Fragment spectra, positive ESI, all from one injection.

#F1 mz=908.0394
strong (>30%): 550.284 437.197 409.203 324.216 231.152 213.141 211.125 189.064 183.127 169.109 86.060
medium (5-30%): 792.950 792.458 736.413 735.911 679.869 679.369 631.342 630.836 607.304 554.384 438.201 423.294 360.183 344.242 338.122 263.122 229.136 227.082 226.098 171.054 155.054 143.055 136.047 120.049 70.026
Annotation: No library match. No confident formula. By mass alone: 169.109 C7H13N4O+, 86.060 C4H8NO+. RT = 3.9 min

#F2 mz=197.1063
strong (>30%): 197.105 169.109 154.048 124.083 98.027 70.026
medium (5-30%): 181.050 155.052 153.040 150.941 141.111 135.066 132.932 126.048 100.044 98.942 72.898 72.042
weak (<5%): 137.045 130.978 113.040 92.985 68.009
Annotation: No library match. No confident formula. RT = 4.0 min

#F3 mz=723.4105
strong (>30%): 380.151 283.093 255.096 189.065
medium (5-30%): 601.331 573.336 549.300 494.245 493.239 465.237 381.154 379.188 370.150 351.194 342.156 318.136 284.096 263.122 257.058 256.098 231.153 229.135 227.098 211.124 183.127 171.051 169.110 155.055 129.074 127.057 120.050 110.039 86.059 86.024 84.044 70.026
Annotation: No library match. No confident formula. By mass alone: 86.024 C3H4NO2+, 84.044 C4H6NO+. RT = 4.0 min

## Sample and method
Source given for the study: Skin microbe isolates
Instrument: impact HD
Run details: material: culture extract of skin isolate; medium: TSB; extract: SPE HLB, 100% MeOH elution; setting: human skin isolate
Title: Human Skin Microbiome Isolates
Keywords: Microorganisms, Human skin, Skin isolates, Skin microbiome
